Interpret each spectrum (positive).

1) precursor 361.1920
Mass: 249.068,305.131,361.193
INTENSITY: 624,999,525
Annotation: Ion formula probably C21H30O3P+. Retention 2225 s.
Candidates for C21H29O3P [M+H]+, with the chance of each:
CC(C)(C)c1ccc(OP(C)(=O)Oc2ccc(C(C)(C)C)cc2)cc1: 19%
CC(C)(C)c1ccccc1OP(C)(=O)Oc1ccccc1C(C)(C)C (in silico): 3%
not listed: 78%
Assigned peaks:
361.193 C21H30O3P+ (precursor)
305.131 C17H22O3P+ (C4H8 lost)
249.068 C13H14O3P+

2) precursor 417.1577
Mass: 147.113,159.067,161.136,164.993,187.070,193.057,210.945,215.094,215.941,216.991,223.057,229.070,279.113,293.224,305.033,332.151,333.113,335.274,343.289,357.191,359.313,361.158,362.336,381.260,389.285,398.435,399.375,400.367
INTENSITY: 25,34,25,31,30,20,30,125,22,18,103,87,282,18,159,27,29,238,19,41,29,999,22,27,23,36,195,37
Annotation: Ion formula probably C19H31O6P2+. This scan alone may not settle the call. Retention 2288 s.

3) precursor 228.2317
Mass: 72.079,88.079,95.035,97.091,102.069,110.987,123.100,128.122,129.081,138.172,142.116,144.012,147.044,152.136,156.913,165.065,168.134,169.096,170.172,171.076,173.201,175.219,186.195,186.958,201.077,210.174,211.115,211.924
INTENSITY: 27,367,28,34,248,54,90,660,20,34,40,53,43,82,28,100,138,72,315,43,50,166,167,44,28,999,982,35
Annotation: Ion formula probably C14H30NO+. This scan alone may not settle the call. Much of the strong signal is not assigned to this ion. Retention 2284 s.

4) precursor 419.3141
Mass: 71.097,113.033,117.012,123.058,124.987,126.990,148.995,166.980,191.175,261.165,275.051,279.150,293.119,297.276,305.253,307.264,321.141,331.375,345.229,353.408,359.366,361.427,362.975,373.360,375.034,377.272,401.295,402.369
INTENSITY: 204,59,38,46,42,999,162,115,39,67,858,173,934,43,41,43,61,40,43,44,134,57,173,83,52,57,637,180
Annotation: Ion formula probably C26H43O4+. This scan alone may not settle the call. Much of the strong signal is not assigned to this ion. Retention 2210 s.

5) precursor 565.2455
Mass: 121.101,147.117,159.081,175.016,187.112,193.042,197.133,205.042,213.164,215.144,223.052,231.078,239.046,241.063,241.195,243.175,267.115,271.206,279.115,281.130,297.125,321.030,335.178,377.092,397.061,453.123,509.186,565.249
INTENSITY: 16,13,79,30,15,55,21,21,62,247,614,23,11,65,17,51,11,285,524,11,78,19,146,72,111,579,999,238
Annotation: Ion formula probably C29H43O7P2+. Retention 2230 s.
Assigned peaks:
565.249 C29H43O7P2+ (precursor)
509.186 C25H35O7P2+ (C4H8 lost)
453.123 C21H27O7P2+
397.061 C17H19O7P2+
377.092 C15H23O7P2+
335.178 C19H28O3P+
297.125 C15H22O4P+
279.115 C15H20O3P+
271.206 C19H27O+
243.175 C17H23O+
241.063 C11H14O4P+
223.052 C11H12O3P+
215.144 C15H19O+
213.164 C16H21+
159.081 C11H11O+

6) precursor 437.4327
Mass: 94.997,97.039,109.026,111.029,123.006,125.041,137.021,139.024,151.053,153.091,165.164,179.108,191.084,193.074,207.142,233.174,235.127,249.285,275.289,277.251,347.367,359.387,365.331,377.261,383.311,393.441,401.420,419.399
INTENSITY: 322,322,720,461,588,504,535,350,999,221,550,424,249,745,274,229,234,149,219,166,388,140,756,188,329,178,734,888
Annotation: The ion is C29H57O2+. This scan alone may not settle the call. Much of the strong signal is not assigned to this ion. Retention 2287 s.

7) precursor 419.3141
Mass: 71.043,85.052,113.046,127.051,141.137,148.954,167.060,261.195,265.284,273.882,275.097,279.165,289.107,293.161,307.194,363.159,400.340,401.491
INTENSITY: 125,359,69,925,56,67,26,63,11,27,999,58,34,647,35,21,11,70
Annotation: The ion is C26H43O4+. This scan alone may not settle the call. Much of the strong signal is not assigned to this ion. Retention 2268 s.

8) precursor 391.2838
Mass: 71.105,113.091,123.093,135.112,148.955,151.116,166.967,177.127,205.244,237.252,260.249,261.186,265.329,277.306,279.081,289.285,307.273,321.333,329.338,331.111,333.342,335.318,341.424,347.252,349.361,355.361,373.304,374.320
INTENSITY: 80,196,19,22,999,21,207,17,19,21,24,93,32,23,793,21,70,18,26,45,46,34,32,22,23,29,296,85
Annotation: Ion formula probably C24H39O4+. This scan alone may not settle the call. Much of the strong signal is not assigned to this ion. Retention 2300 s.

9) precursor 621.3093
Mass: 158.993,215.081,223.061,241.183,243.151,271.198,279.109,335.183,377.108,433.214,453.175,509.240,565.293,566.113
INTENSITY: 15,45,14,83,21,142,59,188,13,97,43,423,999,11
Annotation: The ion is C33H51O7P2+. This scan alone may not settle the call. Retention 2290 s.

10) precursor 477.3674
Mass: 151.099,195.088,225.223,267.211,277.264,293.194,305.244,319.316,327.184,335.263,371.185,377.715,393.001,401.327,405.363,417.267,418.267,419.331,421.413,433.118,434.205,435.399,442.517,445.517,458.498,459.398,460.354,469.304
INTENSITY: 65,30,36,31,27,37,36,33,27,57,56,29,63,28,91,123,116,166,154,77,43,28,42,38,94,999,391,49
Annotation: Ion formula probably C28H49N2O4+. This scan alone may not settle the call. Retention 2283 s.

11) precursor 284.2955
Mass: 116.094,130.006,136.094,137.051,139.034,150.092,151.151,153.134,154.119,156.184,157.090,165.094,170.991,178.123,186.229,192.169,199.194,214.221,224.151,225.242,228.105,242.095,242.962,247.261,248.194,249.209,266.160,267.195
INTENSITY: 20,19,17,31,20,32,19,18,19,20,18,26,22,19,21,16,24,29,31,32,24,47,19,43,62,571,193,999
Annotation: Ion formula probably C18H38NO+. This scan alone may not settle the call. Much of the strong signal is not assigned to this ion. Retention 2322 s.

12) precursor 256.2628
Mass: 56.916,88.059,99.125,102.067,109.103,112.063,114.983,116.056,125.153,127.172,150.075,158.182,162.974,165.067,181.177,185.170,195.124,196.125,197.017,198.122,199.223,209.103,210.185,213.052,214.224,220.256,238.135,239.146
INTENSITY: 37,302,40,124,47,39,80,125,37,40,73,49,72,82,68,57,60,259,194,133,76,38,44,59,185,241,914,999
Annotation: Ion formula probably C16H34NO+. Much of the strong signal is not assigned to this ion. Retention 2279 s.

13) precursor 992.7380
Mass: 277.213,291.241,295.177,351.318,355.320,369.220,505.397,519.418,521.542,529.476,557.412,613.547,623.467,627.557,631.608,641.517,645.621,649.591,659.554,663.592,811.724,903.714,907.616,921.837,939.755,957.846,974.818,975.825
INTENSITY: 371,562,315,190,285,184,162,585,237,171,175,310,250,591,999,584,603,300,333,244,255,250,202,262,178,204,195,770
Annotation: Ion formula probably C57H102NO12+. This scan alone may not settle the call. Retention 2312 s.
Assigned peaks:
903.714 C51H99O12+ (C6H3N lost)
663.592 C42H79O5+
649.591 C45H77O2+
645.621 C43H81O3+
641.517 C41H69O5+
631.608 C45H77N+•
627.557 C38H75O6+
519.418 C36H55O2+
369.220 C27H29O+
355.320 C22H43O3+
295.177 C16H25NO4+•

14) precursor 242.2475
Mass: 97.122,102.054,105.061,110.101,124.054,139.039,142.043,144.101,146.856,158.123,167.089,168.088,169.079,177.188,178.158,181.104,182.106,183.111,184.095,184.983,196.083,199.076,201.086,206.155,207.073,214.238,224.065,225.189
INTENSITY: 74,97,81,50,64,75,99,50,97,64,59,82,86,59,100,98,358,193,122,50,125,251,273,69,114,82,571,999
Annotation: Ion formula probably C15H32NO+. This scan alone may not settle the call. Much of the strong signal is not assigned to this ion. Retention 2317 s.

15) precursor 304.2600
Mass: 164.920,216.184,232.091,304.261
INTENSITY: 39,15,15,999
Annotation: Ion formula probably C18H35NNaO+. This ion alone may not settle the call. Retention 2216 s.

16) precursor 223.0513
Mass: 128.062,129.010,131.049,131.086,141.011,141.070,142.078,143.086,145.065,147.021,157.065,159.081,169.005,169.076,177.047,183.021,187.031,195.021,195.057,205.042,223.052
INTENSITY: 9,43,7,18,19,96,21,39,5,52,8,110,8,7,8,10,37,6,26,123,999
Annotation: Ion formula probably C12H12ClO2+. The call may need more than this one scan. Retention 2253 s.
Assigned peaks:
223.052 C12H12ClO2+ (precursor)
205.042 C12H10ClO+ (H2O lost)
195.057 C11H12ClO+ (CO lost)
195.021 C10H8ClO2+ (C2H4 lost)
187.031 C12H8Cl+ (2 H2O lost)
183.021 C9H8ClO2+ (C3H4 lost)
177.047 C11H10Cl+ (CH2O2 lost)
169.005 C8H6ClO2+ (C4H6 lost)
159.081 C11H11O+ (CHClO lost)
157.065 C11H9O+ (CH3ClO lost)
147.021 C6H8ClO2+ (C6H4 lost)
145.065 C10H9O+ (C2H3ClO lost)
143.086 C11H11+ (CHClO2 lost)
142.078 C11H10+•
141.070 C11H9+ (CH3ClO2 lost)
141.011 C7H6ClO+ (C5H6O lost)
131.086 C10H11+ (C2HClO2 lost)
131.049 C9H7O+ (C3H5ClO lost)
129.010 C6H6ClO+ (C6H6O lost)

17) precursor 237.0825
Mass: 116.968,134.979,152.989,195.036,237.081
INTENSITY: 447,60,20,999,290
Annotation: Probably not a sample metabolite as such: calcium adduct ion, CaC8H21O3S+. Retention 2274 s.

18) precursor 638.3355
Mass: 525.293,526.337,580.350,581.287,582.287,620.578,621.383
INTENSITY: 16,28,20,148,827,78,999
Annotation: Ion formula probably C33H54NO7P2+. This ion alone may not settle the call. Much of the strong signal is not assigned to this ion. Retention 2225 s.

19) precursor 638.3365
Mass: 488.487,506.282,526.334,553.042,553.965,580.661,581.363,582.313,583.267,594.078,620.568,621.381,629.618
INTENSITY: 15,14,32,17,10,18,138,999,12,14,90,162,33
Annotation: Ion formula probably C33H54NO7P2+. This ion alone may not settle the call. Retention 2292 s.
Assigned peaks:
582.313 C30H50NO6P2+ (C3H4O lost)

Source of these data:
Organism: Homo sapiens
MS platform: LTQ Orbitrap Velos
Sample: treatment: mock infection; time: 12 hours; method: lipidomics, positive mode; material: Calu-3 2B4 cells
Dataset: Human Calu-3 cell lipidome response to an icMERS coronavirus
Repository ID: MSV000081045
